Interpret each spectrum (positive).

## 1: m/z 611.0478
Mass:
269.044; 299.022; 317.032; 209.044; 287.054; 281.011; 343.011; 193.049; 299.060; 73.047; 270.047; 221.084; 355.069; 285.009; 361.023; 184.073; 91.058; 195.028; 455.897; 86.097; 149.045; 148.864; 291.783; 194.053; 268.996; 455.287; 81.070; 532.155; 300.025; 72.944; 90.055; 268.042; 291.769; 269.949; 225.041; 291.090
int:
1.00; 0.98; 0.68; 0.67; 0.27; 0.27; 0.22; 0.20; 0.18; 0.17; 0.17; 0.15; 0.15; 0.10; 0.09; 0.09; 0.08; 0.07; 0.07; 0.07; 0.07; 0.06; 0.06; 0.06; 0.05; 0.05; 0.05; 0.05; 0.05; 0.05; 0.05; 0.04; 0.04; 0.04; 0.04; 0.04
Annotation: By mass alone: 149.045 C5H9O5+, 86.097 C5H12N+. Retention 39.5 min.

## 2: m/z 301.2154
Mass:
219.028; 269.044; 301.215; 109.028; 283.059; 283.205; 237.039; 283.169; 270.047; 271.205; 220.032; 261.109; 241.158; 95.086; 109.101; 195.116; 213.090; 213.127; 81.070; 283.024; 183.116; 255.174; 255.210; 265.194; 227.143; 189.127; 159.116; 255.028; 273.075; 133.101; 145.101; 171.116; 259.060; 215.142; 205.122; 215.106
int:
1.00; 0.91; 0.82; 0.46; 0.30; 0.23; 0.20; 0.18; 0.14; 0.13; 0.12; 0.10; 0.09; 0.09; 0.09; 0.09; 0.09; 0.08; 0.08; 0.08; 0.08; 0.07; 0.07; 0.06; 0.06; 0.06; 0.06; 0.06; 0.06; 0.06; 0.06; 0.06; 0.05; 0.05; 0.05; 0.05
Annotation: By mass alone: 109.101 C8H13+, 109.028 C6H5O2+, 95.086 C7H11+. Retention 39.5 min.

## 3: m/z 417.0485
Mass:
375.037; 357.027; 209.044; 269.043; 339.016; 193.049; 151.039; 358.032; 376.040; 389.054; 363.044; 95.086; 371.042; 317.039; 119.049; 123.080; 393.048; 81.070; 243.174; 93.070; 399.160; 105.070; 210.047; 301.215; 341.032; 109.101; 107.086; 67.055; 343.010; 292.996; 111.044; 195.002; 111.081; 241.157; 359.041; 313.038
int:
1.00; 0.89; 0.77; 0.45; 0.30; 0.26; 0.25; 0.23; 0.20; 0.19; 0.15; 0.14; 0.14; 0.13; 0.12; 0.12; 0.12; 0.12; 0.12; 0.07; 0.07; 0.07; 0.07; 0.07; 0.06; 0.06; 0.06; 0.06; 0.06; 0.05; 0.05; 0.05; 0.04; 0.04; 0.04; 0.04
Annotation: By mass alone: 123.080 C8H11O+, 95.086 C7H11+, 93.070 C7H9+. Retention 39.6 min.

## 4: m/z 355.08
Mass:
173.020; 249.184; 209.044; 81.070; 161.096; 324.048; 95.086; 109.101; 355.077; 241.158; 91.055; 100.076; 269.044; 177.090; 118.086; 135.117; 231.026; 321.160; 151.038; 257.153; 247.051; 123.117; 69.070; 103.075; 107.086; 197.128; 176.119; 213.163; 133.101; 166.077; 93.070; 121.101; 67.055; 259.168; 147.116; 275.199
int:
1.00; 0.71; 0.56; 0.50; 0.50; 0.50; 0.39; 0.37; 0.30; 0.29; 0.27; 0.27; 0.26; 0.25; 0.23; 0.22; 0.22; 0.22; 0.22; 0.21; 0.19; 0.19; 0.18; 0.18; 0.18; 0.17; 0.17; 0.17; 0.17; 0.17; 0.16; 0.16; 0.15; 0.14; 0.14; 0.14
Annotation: By mass alone: 109.101 C8H13+, 95.086 C7H11+, 91.055 C7H7+. Retention 39.6 min.

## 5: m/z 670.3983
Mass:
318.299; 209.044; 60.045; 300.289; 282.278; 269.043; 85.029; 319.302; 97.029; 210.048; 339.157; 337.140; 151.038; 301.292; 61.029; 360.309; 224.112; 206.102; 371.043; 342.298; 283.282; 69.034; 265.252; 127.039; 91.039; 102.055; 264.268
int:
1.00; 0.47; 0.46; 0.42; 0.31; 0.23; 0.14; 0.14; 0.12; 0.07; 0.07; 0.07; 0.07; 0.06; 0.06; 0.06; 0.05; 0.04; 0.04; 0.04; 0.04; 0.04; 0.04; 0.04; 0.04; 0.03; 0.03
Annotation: By mass alone: 151.038 C8H7O3+, 97.029 C5H5O2+. Retention 39.7 min.

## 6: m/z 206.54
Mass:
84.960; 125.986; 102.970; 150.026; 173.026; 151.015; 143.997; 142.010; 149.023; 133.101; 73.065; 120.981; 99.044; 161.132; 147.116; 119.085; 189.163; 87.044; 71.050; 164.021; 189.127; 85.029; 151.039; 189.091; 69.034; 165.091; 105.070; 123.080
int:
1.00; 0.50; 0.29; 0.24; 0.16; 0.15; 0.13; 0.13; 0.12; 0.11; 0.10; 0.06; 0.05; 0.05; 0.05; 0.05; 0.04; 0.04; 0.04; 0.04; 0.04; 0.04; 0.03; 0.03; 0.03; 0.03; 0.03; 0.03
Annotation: Unknown. Retention 39.7 min.

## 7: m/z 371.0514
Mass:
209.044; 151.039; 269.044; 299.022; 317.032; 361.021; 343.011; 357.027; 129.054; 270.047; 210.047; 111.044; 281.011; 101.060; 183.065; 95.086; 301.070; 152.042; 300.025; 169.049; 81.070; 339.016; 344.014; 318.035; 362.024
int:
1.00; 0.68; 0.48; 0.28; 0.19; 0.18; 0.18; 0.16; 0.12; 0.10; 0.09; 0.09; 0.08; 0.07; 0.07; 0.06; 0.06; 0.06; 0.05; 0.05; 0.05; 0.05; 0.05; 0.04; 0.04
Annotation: By mass alone: 129.054 C6H9O3+, 111.044 C6H7O2+, 101.060 C5H9O2+. Retention 39.7 min.

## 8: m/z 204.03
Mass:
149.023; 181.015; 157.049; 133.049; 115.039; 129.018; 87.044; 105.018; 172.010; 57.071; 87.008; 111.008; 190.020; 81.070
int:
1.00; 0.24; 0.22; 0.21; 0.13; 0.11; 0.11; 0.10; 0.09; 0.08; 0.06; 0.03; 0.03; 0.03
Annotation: Unassigned. Retention 39.7 min.

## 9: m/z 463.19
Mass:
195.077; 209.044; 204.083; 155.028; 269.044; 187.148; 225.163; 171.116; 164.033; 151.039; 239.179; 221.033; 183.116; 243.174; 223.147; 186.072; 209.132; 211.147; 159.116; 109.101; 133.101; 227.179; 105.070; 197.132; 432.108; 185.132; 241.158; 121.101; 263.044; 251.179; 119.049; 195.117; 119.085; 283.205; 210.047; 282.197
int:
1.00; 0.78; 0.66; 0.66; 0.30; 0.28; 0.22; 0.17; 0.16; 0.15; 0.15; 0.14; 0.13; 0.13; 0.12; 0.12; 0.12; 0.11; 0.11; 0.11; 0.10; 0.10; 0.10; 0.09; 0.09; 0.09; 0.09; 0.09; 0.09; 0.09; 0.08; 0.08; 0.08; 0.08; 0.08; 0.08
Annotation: By mass alone: 171.116 C13H15+, 159.116 C12H15+, 109.101 C8H13+. Retention 39.7 min.

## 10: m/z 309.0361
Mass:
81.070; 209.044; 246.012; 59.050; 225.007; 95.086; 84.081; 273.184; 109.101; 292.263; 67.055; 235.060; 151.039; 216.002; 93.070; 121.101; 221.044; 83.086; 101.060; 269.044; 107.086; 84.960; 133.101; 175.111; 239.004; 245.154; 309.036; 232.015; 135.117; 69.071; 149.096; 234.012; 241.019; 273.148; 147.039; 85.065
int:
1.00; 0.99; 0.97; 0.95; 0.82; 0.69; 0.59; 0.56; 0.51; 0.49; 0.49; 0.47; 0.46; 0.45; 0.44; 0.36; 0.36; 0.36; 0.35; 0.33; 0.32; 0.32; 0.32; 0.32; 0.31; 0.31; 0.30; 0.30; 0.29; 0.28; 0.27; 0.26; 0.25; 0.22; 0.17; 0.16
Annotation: By mass alone: 107.086 C8H11+, 93.070 C7H9+. Retention 39.8 min.

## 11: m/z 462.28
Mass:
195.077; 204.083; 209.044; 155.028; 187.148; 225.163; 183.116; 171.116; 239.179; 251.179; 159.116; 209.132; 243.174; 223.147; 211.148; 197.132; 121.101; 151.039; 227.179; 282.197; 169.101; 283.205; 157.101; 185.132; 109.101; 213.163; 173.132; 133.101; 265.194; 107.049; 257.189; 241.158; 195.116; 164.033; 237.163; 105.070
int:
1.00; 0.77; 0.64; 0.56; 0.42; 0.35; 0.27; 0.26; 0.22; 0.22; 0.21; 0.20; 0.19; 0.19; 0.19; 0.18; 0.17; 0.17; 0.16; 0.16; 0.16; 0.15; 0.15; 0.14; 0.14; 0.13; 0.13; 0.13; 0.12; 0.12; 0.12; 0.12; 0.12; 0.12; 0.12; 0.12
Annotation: By mass alone: 171.116 C13H15+, 169.101 C13H13+, 159.116 C12H15+. Retention 39.8 min.

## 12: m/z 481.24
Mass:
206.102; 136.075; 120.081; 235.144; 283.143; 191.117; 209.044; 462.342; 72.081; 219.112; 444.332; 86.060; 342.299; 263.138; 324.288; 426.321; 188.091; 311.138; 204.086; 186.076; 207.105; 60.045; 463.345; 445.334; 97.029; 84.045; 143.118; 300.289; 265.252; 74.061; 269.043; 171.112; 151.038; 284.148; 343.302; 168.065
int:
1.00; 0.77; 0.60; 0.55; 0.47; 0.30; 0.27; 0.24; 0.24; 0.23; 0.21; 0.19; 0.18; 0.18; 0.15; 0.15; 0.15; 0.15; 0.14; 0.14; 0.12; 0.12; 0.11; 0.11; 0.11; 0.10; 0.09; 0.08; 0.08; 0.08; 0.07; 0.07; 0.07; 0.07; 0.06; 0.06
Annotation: By mass alone: 136.075 C8H10NO+, 120.081 C8H10N+, 97.029 C5H5O2+. Retention 39.8 min.

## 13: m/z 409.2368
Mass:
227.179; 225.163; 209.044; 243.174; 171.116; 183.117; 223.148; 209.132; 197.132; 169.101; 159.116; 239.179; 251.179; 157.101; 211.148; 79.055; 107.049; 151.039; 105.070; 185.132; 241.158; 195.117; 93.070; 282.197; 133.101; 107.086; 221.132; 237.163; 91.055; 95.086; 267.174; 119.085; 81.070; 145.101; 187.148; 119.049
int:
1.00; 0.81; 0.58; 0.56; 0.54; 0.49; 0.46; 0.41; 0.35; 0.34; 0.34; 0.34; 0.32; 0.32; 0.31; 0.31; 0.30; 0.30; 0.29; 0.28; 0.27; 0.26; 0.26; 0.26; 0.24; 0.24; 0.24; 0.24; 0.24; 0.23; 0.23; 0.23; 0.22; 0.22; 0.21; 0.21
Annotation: By mass alone: 171.116 C13H15+, 169.101 C13H13+, 159.116 C12H15+. Retention 39.8 min.

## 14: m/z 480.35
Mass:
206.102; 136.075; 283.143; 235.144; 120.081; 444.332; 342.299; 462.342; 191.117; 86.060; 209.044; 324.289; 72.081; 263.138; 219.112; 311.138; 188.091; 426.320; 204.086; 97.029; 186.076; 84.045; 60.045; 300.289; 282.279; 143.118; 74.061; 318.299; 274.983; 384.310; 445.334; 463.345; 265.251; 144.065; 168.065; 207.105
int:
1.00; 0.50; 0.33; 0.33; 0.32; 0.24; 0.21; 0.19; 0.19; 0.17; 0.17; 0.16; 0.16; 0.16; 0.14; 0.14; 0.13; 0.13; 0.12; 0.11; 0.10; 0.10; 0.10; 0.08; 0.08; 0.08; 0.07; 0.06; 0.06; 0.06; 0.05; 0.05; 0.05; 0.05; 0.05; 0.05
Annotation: By mass alone: 136.075 C8H10NO+, 120.081 C8H10N+, 97.029 C5H5O2+. Retention 39.8 min.

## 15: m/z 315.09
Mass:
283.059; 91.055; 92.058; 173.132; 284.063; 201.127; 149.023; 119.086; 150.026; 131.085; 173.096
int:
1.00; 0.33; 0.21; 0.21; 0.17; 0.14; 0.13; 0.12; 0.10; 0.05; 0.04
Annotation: By mass alone: 173.132 C13H17+, 119.086 C9H11+, 91.055 C7H7+. Retention 39.9 min.

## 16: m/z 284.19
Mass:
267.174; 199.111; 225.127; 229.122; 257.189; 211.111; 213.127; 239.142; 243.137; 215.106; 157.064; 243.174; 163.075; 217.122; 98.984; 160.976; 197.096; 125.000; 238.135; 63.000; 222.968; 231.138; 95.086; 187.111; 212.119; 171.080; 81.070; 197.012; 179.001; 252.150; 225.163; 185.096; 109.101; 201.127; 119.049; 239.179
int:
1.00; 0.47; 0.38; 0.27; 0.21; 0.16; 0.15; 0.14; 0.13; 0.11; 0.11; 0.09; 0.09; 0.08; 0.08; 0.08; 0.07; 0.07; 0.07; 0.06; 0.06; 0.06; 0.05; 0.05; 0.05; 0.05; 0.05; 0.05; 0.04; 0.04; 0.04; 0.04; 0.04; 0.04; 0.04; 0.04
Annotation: Probably not a sample metabolite as such: calcium adduct ion, CaC12H28N4O+. Retention 39.9 min.

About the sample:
Organism or sample type: Aspergillus wentii
MS platform: Q Exactive
Study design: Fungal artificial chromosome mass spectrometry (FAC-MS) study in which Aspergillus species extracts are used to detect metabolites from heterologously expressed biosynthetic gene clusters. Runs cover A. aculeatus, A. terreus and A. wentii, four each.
Title: FAC-MS A terreus
